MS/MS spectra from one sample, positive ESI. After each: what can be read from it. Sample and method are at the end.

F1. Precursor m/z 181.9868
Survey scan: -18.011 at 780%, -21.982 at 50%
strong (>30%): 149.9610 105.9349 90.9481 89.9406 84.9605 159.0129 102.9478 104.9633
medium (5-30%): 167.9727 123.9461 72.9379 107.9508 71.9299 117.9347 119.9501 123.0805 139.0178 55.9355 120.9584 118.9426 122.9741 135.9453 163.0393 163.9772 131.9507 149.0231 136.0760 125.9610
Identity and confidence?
Likely inorganic or metal-containing ion. Estimated probability 0.80. RT 483 s. CE 30.

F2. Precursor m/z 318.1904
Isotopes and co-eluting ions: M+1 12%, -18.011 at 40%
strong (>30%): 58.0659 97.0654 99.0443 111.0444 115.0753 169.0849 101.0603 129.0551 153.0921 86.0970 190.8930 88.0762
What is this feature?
Ion formula probably C15H28NO6+. This scan alone may not settle the call. Estimated probability 0.78. RT 483 s. CE 30.
Annotated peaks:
  153.0921 = C9H13O2+
  129.0551 = C6H9O3+
  115.0753 = C6H11O2+
  111.0444 = C6H7O2+
  101.0603 = C5H9O2+
  99.0443 = C5H7O2+
  97.0654 = C6H9O+
  88.0762 = C4H10NO+
  86.0970 = C5H12N+
  58.0659 = C3H8N+

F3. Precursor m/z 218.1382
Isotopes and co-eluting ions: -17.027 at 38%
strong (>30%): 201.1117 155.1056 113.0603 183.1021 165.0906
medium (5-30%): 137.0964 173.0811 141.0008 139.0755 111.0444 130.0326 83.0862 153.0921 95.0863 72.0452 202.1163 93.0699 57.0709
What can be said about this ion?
Ion C10H20NO4+, likely [M+NH4]+ of C10H16O4; structure open. Estimated probability 0.99. RT 483 s. CE 30.
Chance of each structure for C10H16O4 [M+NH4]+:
  Camphoric acid, CC1(C(=O)O)CCC(C(=O)O)C1(C)C: 37%
  5,7-dioxodecanoic acid, CCCC(=O)CC(=O)CCCC(=O)O: 5%
  2-[1-(carboxymethyl)cyclohexyl]acetic acid, O=C(O)CC1(CC(=O)O)CCCCC1: 3%
  something else: 55%
Annotated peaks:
  183.1021 = C10H15O3+ (loss of H2O + NH3)
  173.0811 = C8H13O4+ (loss of C2H7N)
  165.0906 = C10H13O2+ (loss of 2 H2O + NH3)
  153.0921 = C9H13O2+ (loss of CH7NO2)
  139.0755 = C8H11O2+ (loss of C2H9NO2)
  137.0964 = C9H13O+ (loss of CH7NO3)
  113.0603 = C6H9O2+
  111.0444 = C6H7O2+
  95.0863 = C7H11+
  93.0699 = C7H9+
  83.0862 = C6H11+
  57.0709 = C4H9+

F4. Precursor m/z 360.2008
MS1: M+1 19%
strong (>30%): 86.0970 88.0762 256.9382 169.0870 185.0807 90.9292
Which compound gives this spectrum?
Ion formula probably C17H30NO7+. Estimated probability 0.75. RT 484 s. CE 30.
Annotated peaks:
  185.0807 = C9H13O4+
  169.0870 = C9H13O3+
  88.0762 = C4H10NO+
  86.0970 = C5H12N+

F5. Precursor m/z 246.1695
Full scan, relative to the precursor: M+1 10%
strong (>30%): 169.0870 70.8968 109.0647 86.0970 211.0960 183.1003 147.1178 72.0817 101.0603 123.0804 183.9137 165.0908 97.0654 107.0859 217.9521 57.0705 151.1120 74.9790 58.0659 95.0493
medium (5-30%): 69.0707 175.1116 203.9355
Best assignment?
Ion formula probably C12H24NO4+. Estimated probability 0.86. RT 484 s. CE 30.
Annotated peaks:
  175.1116 = C12H15O+ (loss of H9NO3)
  169.0870 = C9H13O3+ (loss of C3H11NO)
  165.0908 = C10H13O2+ (loss of C2H11NO2)
  151.1120 = C10H15O+ (loss of C2H9NO3)
  147.1178 = C11H15+ (loss of CH9NO4)
  123.0804 = C8H11O+
  109.0647 = C7H9O+
  107.0859 = C8H11+
  101.0603 = C5H9O2+
  97.0654 = C6H9O+
  95.0493 = C6H7O+
  86.0970 = C5H12N+
  72.0817 = C4H10N+
  69.0707 = C5H9+
  58.0659 = C3H8N+
  57.0705 = C4H9+

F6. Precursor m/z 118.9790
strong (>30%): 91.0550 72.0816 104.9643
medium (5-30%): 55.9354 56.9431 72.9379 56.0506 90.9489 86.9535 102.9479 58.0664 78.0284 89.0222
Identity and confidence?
Likely inorganic or metal-containing ion. This scan alone may not settle the call. Estimated probability 0.78. RT 486 s. CE 30.

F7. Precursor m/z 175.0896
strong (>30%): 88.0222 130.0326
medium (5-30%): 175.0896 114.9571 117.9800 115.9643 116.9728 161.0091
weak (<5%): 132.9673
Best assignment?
Ion C7H15N2OS+, likely [M+H]+ of C7H14N2OS; structure open. Estimated probability 0.89. RT 486 s. CE 30.
Chance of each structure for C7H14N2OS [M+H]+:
  N,N-dimethylmorpholine-4-carbothioamide, CN(C)C(=S)N1CCOCC1: 37%
  something else: 63%
Annotated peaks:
  175.0896 = precursor
  130.0326 = C5H8NOS+ (loss of C2H7N)
  88.0222 = C3H6NS+ (loss of C4H9NO)

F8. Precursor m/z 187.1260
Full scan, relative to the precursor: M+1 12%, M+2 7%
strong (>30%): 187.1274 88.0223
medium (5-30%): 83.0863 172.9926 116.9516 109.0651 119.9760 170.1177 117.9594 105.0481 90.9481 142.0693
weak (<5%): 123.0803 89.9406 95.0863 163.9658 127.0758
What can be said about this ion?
Ion C9H19N2S+, likely [M+H]+ of C9H18N2S; structure open. Estimated probability 0.73. RT 486 s. CE 30.
Chance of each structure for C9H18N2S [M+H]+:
  3-cyclohexyl-1,1-dimethylthiourea, CN(C)C(=S)NC1CCCCC1: 45%
  something else: 55%
Annotated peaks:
  187.1274 = precursor
  142.0693 = C7H12NS+ (loss of C2H7N)
  105.0481 = C3H9N2S+ (loss of C6H10)
  95.0863 = C7H11+ (loss of C2H8N2S)
  88.0223 = C3H6NS+ (loss of C6H13N)
  83.0863 = C6H11+

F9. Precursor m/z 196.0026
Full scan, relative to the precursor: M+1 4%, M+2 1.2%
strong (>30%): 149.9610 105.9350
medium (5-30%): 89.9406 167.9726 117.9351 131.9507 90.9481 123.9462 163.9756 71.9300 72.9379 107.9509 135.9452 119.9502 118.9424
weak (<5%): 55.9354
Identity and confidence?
Likely inorganic or metal-containing ion. Estimated probability 0.80. RT 487 s. CE 30.

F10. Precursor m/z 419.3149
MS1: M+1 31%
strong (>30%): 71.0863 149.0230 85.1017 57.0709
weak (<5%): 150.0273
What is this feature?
Ion C26H43O4+, likely [M+H]+ of C26H42O4; structure open. The call may need more than this one scan. Estimated probability 0.71. RT 487 s. CE 30.
Annotated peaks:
  149.0230 = C8H5O3+
  85.1017 = C6H13+
  71.0863 = C5H11+
  57.0709 = C4H9+

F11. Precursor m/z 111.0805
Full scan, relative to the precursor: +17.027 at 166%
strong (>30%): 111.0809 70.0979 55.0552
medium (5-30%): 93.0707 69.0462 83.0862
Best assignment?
Ion formula probably C7H11O+. RT 487 s. CE 30.

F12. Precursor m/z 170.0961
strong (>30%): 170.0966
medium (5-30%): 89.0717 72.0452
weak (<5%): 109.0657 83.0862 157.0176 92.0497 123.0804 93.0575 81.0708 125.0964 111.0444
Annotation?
Ion formula C12H12N+; adduct and structure open. RT 487 s. CE 30.

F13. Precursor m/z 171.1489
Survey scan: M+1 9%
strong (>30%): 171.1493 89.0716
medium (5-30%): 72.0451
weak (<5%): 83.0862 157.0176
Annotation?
[M+H]+ of C9H18N2O; best candidate, uncertain: 3-Cyclohexyl-1,1-dimethylurea, CN(C)C(=O)NC1CCCCC1. Estimated probability 0.66. RT 489 s. CE 30.
Chance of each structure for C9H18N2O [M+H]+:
  3-Cyclohexyl-1,1-dimethylurea, CN(C)C(=O)NC1CCCCC1: 66%
  something else: 34%
Annotated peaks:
  171.1493 = precursor
  89.0716 = C3H9N2O+ (loss of C6H10)
  83.0862 = C6H11+ (loss of C3H8N2O)
  72.0451 = C3H6NO+ (loss of C6H13N)

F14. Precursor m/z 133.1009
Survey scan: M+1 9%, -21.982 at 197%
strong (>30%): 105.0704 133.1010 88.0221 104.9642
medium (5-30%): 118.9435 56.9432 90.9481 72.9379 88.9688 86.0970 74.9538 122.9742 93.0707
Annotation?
Mass differences fit C2H4 to 105.0704. Small ions: 105.0704 C8H9+, 93.0707 C7H9+. RT 489 s. CE 30.

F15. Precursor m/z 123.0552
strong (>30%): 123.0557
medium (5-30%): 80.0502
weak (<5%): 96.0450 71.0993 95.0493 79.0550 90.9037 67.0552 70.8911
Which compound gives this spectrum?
[M+H]+ of C6H6N2O; probably Nicotinamide, NC(=O)c1cccnc1 or a near isomer. Class: Pyridines and derivatives. Estimated probability 0.70. RT 490 s. CE 30.
Chance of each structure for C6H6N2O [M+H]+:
  Nicotinamide, NC(=O)c1cccnc1: 43%
  Isonicotinamide, NC(=O)c1ccncc1: 5%
  something else: 52%
Annotated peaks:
  123.0557 = precursor
  96.0450 = C5H6NO+ (loss of HCN)
  80.0502 = C5H6N+ (loss of HNCO)
  67.0552 = C5H7+ (loss of CN2O)

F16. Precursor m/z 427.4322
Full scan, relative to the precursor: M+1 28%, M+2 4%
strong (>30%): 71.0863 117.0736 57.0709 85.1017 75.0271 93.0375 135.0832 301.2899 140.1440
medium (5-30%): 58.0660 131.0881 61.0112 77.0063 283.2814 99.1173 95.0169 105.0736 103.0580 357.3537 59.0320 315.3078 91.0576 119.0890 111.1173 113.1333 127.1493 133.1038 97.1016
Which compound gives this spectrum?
Small ions: 140.1440 C9H18N+, 113.1333 C8H17+, 111.1173 C8H15+, 99.1173 C7H15+, 97.1016 C7H13+, 85.1017 C6H13+, 71.0863 C5H11+, 58.0660 C3H8N+. RT 490 s. CE 30.

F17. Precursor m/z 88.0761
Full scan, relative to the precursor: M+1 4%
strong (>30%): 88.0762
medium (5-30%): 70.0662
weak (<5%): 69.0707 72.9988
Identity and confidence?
Mass differences fit H2O to 70.0662. RT 491 s. CE 30.

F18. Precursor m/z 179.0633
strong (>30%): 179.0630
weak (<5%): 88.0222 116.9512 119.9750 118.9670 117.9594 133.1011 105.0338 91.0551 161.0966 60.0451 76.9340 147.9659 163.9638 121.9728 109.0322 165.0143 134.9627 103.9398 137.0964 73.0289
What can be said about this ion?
Likely inorganic or metal-containing ion. This scan alone may not settle the call. Estimated probability 0.78. RT 491 s. CE 30.

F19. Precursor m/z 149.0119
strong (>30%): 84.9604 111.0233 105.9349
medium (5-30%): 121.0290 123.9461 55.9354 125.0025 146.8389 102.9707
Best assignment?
Likely inorganic or metal-containing ion. This scan alone may not settle the call. Estimated probability 0.78. RT 492 s. CE 30.

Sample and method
Species: Homo sapiens
Instrument: Agilent 6545 QTOF
Genotype: KDM2B knockdown (shKDM2B)
Strain: MDA-MB-231
Material: breast cancer cells
Extract: 80% methanol
Run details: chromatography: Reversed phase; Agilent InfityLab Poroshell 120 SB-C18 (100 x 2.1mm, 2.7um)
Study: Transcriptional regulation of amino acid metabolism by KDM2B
